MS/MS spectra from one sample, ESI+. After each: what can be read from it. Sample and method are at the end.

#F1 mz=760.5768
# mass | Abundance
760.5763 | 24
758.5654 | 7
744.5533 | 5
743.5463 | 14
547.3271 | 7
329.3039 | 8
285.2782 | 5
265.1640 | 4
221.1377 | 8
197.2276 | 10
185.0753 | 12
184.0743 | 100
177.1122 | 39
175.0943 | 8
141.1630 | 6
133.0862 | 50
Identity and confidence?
Neutral losses: NH3 to 743.5463. Small ions: 141.1630 C10H21+. No formula scored well. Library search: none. tR 9.2 min.

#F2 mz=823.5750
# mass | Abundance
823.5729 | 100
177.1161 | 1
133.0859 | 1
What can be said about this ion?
Ion formula probably C41H84NaO14+. tR 9.6 min.
Ranked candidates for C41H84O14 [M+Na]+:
- 42% CCCCCCCCCCCCCCCOCCOCCOCCOCCOCCOCCOCCOCCOCCOCCOCCOCCOCCO
- 58% something else

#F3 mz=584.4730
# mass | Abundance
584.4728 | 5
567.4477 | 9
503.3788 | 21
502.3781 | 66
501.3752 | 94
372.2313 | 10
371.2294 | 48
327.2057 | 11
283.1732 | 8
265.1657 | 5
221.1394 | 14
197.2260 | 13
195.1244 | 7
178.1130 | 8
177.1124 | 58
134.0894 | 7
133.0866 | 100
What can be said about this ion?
Tentatively CCCCCCCCCCCCCCOCCOCCOCCOCCOCCOCCOCCOCCO or a related isomer (C30H62O9, [M+NH4]+). Class: Organooxygen compounds. tR 9.3 min.
Ranked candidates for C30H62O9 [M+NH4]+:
- 41% CCCCCCCCCCCCCCOCCOCCOCCOCCOCCOCCOCCOCCO
- 59% something else

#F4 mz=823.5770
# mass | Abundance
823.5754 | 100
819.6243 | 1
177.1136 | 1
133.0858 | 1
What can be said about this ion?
Likely formula C41H84O14 ([M+Na]+, ion C41H84NaO14+). Class: Organooxygen compounds. This ion alone may not settle the call. tR 9.7 min.

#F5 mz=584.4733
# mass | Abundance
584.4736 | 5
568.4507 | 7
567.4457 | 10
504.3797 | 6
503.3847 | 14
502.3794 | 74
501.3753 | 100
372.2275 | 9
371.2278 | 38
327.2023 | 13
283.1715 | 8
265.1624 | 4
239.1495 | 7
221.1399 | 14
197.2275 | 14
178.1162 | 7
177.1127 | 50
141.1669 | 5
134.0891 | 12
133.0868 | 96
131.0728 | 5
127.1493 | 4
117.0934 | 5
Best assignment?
Neutral losses: NH3 to 567.4457. Composition C30H66NO9+; not identified further. Class: Organooxygen compounds. tR 9.4 min.

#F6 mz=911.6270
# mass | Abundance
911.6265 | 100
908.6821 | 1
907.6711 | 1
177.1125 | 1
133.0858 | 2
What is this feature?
Likely formula C45H92O16 ([M+Na]+, ion C45H92NaO16+). This ion alone may not settle the call. tR 9.6 min.

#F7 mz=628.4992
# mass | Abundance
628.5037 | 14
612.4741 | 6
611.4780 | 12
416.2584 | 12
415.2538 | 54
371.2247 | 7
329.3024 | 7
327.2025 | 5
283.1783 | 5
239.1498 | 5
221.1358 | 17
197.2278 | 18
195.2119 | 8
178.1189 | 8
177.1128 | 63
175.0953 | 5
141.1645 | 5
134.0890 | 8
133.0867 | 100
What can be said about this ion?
Likely formula C32H66O10 ([M+NH4]+, ion C32H70NO10+). Class: Organooxygen compounds. tR 9.3 min.
Ranked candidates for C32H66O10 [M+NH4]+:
- 51% CCCCCCCCCCCCCCOCCOCCOCCOCCOCCOCCOCCOCCOCCO
- 49% something else

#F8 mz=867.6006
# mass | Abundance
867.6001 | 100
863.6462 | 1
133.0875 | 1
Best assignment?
Tentatively CCCCCCCCCCCCCCCOCCOCCOCCOCCOCCOCCOCCOCCOCCOCCOCCOCCOCCOCCO or a related isomer (C43H88O15, [M+Na]+). A better scan would help confirm this. tR 9.6 min.
Ranked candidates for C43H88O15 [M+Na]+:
- 52% CCCCCCCCCCCCCCCOCCOCCOCCOCCOCCOCCOCCOCCOCCOCCOCCOCCOCCOCCO
- 48% something else

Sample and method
Study organism: Homo sapiens
Instrument: maXis
Material: child mattress dust
Health: no asthma
Project: Mattress Dust
Keywords: asthma
